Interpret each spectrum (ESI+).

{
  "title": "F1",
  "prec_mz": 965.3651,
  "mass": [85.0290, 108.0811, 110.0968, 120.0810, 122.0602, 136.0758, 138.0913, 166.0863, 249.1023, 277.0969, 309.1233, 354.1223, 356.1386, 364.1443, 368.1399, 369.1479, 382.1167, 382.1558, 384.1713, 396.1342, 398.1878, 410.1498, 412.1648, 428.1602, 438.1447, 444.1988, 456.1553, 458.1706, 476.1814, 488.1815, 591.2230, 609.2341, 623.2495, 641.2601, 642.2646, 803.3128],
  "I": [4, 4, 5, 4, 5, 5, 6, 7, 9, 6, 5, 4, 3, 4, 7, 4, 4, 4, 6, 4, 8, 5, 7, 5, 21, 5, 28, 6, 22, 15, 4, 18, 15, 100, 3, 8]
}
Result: Losses from the precursor: C12H20O10 to 641.2601. By mass alone: 166.0863 C9H12NO2+, 138.0913 C8H12NO+, 136.0758 C8H10NO+, 122.0602 C7H8NO+. CE 27.5.

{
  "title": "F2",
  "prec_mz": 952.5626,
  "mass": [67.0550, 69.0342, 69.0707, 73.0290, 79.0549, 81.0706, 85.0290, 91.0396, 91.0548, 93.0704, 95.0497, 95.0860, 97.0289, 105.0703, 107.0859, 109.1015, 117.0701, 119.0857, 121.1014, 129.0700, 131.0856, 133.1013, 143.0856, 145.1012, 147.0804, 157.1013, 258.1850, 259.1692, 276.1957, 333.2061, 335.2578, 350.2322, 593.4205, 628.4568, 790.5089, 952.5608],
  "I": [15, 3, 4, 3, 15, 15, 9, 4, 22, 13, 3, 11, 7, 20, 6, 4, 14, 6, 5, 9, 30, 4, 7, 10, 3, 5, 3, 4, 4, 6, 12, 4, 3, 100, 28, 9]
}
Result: Tentative composition C50H82NO16+. Confidence 0.68. CE 27.5.
Assigned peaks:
- 67.0550 = C5H7+
- 79.0549 = C6H7+
- 81.0706 = C6H9+
- 85.0290 = C4H5O2+
- 91.0396 = C3H7O3+
- 91.0548 = C7H7+
- 93.0704 = C7H9+
- 95.0860 = C7H11+
- 97.0289 = C5H5O2+
- 105.0703 = C8H9+
- 107.0859 = C8H11+
- 109.1015 = C8H13+
- 117.0701 = C9H9+
- 119.0857 = C9H11+
- 121.1014 = C9H13+
- 129.0700 = C10H9+
- 131.0856 = C10H11+
- 143.0856 = C11H11+
- 145.1012 = C11H13+
- 157.1013 = C12H13+
- 333.2061 = C20H29O4+
- 335.2578 = C21H35O3+
- 628.4568 = C38H62NO6+
- 790.5089 = C44H72NO11+
- 952.5608 = C50H82NO16+ precursor

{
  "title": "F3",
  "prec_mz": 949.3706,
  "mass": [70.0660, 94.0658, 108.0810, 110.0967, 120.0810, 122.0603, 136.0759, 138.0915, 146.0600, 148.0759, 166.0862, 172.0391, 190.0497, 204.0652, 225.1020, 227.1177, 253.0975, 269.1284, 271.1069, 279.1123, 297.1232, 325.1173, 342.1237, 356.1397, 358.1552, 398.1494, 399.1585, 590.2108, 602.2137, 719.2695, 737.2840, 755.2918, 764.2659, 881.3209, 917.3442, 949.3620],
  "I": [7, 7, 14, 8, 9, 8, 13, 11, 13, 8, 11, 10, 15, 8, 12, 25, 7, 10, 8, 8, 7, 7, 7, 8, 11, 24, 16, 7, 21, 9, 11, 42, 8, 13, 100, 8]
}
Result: Losses from the precursor: CH4O to 917.3442. By mass alone: 138.0915 C8H12NO+, 136.0759 C8H10NO+, 122.0603 C7H8NO+, 120.0810 C8H10N+, 110.0967 C7H12N+, 108.0810 C7H10N+. CE 27.5.

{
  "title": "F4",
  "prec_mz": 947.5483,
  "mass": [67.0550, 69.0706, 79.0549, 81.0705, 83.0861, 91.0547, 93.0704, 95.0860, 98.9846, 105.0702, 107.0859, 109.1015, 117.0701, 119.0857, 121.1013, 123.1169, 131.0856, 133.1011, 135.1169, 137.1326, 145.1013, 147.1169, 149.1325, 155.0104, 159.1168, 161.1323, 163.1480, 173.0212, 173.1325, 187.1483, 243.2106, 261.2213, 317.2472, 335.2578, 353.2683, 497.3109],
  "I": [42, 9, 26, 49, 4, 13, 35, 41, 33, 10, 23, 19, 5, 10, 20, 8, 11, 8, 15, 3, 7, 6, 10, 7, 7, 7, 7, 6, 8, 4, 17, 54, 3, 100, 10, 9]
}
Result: By mass alone: 173.1325 C13H17+, 163.1480 C12H19+, 161.1323 C12H17+, 159.1168 C12H15+, 149.1325 C11H17+, 147.1169 C11H15+, 145.1013 C11H13+, 135.1169 C10H15+, 133.1011 C10H13+, 131.0856 C10H11+, 123.1169 C9H15+, 121.1013 C9H13+, 119.0857 C9H11+, 117.0701 C9H9+, 109.1015 C8H13+, 107.0859 C8H11+, 105.0702 C8H9+, 95.0860 C7H11+, 93.0704 C7H9+, 91.0547 C7H7+. CE 27.5.

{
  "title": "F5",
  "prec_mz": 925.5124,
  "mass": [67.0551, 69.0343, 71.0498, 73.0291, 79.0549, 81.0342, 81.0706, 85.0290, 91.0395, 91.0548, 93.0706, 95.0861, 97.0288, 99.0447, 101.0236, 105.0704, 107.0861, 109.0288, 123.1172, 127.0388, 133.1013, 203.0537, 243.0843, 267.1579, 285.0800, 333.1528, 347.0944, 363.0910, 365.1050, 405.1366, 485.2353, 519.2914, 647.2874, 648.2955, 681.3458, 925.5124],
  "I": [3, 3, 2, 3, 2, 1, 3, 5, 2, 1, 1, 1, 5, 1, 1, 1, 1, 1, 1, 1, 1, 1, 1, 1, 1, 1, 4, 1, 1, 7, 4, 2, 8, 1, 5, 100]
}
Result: Tentative composition C46H78NaO17+. Confidence 0.56. CE 27.5.
Assigned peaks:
- 67.0551 = C5H7+
- 69.0343 = C4H5O+
- 71.0498 = C4H7O+
- 73.0291 = C3H5O2+
- 79.0549 = C6H7+
- 81.0342 = C5H5O+
- 81.0706 = C6H9+
- 85.0290 = C4H5O2+
- 91.0395 = C3H7O3+
- 91.0548 = C7H7+
- 93.0706 = C7H9+
- 95.0861 = C7H11+
- 97.0288 = C5H5O2+
- 99.0447 = C5H7O2+
- 101.0236 = C4H5O3+
- 105.0704 = C8H9+
- 107.0861 = C8H11+
- 109.0288 = C6H5O2+
- 123.1172 = C9H15+
- 127.0388 = C6H7O3+
- 133.1013 = C10H13+
- 203.0537 = C6H12NaO6+
- 243.0843 = C9H16NaO6+
- 333.1528 = C13H26NaO8+
- 347.0944 = C12H20NaO10+
- 363.0910 = C12H20NaO11+
- 365.1050 = C12H22NaO11+
- 405.1366 = C15H26NaO11+
- 485.2353 = C22H38NaO10+
- 647.2874 = C28H48NaO15+
- 681.3458 = C33H54NaO13+
- 925.5124 = C46H78NaO17+ precursor

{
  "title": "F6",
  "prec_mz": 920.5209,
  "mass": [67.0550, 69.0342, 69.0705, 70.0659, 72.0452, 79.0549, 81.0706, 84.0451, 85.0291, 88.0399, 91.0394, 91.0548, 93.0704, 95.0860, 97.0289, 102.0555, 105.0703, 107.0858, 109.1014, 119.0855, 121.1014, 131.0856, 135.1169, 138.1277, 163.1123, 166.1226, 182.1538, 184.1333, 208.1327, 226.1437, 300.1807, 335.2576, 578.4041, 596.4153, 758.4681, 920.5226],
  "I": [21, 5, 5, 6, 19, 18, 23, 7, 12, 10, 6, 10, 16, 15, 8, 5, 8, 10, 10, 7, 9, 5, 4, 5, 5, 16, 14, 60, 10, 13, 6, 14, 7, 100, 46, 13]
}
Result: Likely formula C45H77NO18 ([M+H]+, ion C45H78NO18+). Confidence 0.73. CE 27.5.
Assigned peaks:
- 67.0550 = C5H7+
- 69.0342 = C4H5O+
- 69.0705 = C5H9+
- 70.0659 = C4H8N+
- 72.0452 = C3H6NO+
- 79.0549 = C6H7+
- 81.0706 = C6H9+
- 84.0451 = C4H6NO+
- 85.0291 = C4H5O2+
- 88.0399 = C3H6NO2+
- 91.0394 = C3H7O3+
- 91.0548 = C7H7+
- 93.0704 = C7H9+
- 95.0860 = C7H11+
- 97.0289 = C5H5O2+
- 102.0555 = C4H8NO2+
- 105.0703 = C8H9+
- 107.0858 = C8H11+
- 109.1014 = C8H13+
- 119.0855 = C9H11+
- 121.1014 = C9H13+
- 131.0856 = C10H11+
- 135.1169 = C10H15+
- 138.1277 = C9H16N+
- 163.1123 = C11H15O+
- 166.1226 = C10H16NO+
- 182.1538 = C11H20NO+
- 184.1333 = C10H18NO2+
- 208.1327 = C12H18NO2+
- 226.1437 = C12H20NO3+
- 300.1807 = C15H26NO5+
- 335.2576 = C21H35O3+
- 578.4041 = C33H56NO7+
- 596.4153 = C33H58NO8+
- 758.4681 = C39H68NO13+
- 920.5226 = C45H78NO18+ precursor

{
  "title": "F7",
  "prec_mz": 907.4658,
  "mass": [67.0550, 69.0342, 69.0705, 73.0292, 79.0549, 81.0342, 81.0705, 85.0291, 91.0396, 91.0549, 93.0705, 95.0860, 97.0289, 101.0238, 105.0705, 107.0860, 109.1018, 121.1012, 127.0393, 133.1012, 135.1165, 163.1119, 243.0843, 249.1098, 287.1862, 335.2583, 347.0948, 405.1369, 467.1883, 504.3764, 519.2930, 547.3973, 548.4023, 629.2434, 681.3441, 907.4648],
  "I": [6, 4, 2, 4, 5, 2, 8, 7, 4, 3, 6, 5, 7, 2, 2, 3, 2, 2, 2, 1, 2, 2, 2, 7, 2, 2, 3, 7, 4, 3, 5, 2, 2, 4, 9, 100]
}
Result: Likely formula C45H72O17 ([M+Na]+, ion C45H72NaO17+). Confidence 0.84. CE 27.5.
Assigned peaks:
- 67.0550 = C5H7+
- 69.0342 = C4H5O+
- 69.0705 = C5H9+
- 73.0292 = C3H5O2+
- 79.0549 = C6H7+
- 81.0342 = C5H5O+
- 81.0705 = C6H9+
- 85.0291 = C4H5O2+
- 91.0396 = C3H7O3+
- 91.0549 = C7H7+
- 93.0705 = C7H9+
- 95.0860 = C7H11+
- 97.0289 = C5H5O2+
- 101.0238 = C4H5O3+
- 105.0705 = C8H9+
- 107.0860 = C8H11+
- 109.1018 = C8H13+
- 121.1012 = C9H13+
- 127.0393 = C6H7O3+
- 133.1012 = C10H13+
- 135.1165 = C10H15+
- 163.1119 = C11H15O+
- 243.0843 = C9H16NaO6+
- 249.1098 = C12H18NaO4+
- 287.1862 = C15H27O5+
- 335.2583 = C21H35O3+
- 347.0948 = C12H20NaO10+
- 405.1369 = C15H26NaO11+
- 467.1883 = C21H32NaO10+
- 519.2930 = C27H44NaO8+
- 547.3973 = C31H56NaO6+
- 907.4648 = C45H72NaO17+ precursor

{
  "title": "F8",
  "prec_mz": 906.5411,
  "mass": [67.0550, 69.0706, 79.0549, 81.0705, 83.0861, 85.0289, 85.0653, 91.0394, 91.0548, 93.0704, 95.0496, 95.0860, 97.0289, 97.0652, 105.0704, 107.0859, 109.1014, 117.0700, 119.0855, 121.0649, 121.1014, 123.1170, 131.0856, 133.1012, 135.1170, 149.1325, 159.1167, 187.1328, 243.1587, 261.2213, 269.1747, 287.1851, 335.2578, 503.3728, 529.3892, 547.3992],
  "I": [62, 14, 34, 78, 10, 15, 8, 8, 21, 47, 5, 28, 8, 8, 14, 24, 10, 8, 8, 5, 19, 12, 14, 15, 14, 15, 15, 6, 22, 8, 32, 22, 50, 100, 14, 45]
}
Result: By mass alone: 159.1167 C12H15+, 149.1325 C11H17+, 135.1170 C10H15+, 133.1012 C10H13+, 131.0856 C10H11+, 123.1170 C9H15+, 121.1014 C9H13+, 121.0649 C8H9O+, 119.0855 C9H11+, 117.0700 C9H9+, 109.1014 C8H13+, 107.0859 C8H11+, 105.0704 C8H9+, 97.0652 C6H9O+, 97.0289 C5H5O2+, 95.0860 C7H11+, 95.0496 C6H7O+, 93.0704 C7H9+, 91.0394 C3H7O3+, 85.0653 C5H9O+, 85.0289 C4H5O2+. CE 27.5.

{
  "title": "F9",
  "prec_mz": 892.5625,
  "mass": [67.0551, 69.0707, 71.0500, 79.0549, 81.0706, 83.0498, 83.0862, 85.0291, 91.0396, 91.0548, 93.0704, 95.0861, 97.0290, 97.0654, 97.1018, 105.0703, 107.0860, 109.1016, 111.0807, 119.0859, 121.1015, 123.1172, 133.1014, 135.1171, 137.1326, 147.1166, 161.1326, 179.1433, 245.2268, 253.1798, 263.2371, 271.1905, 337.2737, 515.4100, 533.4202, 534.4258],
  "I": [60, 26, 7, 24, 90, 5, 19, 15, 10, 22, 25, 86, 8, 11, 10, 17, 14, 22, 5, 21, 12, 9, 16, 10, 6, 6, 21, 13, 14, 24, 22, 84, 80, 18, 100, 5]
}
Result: By mass alone: 161.1326 C12H17+, 147.1166 C11H15+, 137.1326 C10H17+, 135.1171 C10H15+, 133.1014 C10H13+, 123.1172 C9H15+, 121.1015 C9H13+, 119.0859 C9H11+, 111.0807 C7H11O+, 109.1016 C8H13+, 107.0860 C8H11+, 105.0703 C8H9+, 97.0290 C5H5O2+, 95.0861 C7H11+. CE 27.5.

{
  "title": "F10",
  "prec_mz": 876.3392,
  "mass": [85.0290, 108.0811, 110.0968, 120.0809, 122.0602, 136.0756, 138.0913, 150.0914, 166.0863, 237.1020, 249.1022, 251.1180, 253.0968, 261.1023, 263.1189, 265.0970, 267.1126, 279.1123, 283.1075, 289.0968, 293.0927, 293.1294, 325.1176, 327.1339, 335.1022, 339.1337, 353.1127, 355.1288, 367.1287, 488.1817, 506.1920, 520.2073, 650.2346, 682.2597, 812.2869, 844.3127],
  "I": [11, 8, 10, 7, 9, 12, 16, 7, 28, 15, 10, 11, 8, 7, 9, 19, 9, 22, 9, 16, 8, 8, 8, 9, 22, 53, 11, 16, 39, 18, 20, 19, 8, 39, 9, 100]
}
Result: Losses from the precursor: CH4O to 844.3127. By mass alone: 166.0863 C9H12NO2+, 150.0914 C9H12NO+, 138.0913 C8H12NO+, 136.0756 C8H10NO+, 122.0602 C7H8NO+, 120.0809 C8H10N+, 110.0968 C7H12N+, 108.0811 C7H10N+. CE 27.5.

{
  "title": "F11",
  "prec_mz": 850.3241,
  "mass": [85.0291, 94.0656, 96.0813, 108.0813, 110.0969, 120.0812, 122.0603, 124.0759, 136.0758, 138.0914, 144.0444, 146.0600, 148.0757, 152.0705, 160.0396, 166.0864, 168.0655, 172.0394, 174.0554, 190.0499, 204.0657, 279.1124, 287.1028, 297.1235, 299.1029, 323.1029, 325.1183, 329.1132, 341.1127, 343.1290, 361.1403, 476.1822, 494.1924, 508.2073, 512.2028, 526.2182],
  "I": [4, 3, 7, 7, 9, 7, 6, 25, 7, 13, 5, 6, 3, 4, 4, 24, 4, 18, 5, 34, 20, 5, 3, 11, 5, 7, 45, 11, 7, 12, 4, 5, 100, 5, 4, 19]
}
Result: Losses from the precursor: C12H20O10 to 526.2182. By mass alone: 166.0864 C9H12NO2+, 138.0914 C8H12NO+, 136.0758 C8H10NO+, 124.0759 C7H10NO+, 122.0603 C7H8NO+, 120.0812 C8H10N+, 110.0969 C7H12N+, 108.0813 C7H10N+. CE 27.5.

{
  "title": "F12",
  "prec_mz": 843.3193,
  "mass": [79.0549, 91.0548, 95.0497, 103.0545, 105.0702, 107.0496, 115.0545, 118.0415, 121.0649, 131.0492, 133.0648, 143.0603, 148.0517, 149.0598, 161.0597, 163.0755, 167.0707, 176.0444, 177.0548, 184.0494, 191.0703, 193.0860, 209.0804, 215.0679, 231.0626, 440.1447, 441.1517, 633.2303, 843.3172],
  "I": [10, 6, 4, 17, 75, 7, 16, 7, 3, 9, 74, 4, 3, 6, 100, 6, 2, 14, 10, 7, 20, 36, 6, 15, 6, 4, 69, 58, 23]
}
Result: By mass alone: 115.0545 C9H7+, 107.0496 C7H7O+, 105.0702 C8H9+, 103.0545 C8H7+, 91.0548 C7H7+. CE 27.5.

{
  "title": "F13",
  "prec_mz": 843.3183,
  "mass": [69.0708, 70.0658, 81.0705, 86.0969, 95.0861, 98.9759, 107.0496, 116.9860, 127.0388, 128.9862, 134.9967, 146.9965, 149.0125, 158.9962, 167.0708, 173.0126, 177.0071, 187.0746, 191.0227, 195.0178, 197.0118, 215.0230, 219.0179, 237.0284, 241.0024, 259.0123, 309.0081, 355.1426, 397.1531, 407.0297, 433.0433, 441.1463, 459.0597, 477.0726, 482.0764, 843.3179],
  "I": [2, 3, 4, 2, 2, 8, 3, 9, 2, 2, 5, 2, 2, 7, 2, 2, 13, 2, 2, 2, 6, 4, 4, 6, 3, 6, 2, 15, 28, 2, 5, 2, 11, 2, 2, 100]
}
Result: By mass alone: 167.0708 C9H11O3+, 127.0388 C6H7O3+, 107.0496 C7H7O+, 95.0861 C7H11+, 86.0969 C5H12N+. CE 27.5.

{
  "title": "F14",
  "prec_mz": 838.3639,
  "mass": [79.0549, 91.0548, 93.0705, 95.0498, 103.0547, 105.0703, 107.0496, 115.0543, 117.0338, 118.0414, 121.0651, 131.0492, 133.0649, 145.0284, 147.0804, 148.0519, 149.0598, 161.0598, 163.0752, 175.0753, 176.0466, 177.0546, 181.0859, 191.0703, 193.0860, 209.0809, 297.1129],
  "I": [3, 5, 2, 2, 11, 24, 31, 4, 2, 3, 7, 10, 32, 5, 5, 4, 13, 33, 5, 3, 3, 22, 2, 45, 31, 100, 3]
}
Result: By mass alone: 121.0651 C8H9O+, 107.0496 C7H7O+, 105.0703 C8H9+, 103.0547 C8H7+. CE 27.5.

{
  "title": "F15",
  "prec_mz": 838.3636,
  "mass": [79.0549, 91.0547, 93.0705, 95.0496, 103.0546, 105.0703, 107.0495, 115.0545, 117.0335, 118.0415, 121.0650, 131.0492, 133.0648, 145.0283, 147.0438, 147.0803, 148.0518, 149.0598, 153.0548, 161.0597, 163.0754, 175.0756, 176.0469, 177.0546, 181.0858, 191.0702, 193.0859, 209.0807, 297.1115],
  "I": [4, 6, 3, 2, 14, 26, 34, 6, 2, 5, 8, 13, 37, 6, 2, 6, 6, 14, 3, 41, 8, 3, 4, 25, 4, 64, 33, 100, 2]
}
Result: By mass alone: 121.0650 C8H9O+, 115.0545 C9H7+, 107.0495 C7H7O+, 105.0703 C8H9+, 103.0546 C8H7+, 91.0547 C7H7+. CE 27.5.

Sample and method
Study organism: Hemerocallis fulva
Mass spectrometer: Q Exactive
Project: Reference metabolome of Hemerocallis fulva, several tissues, redundant spectra removed
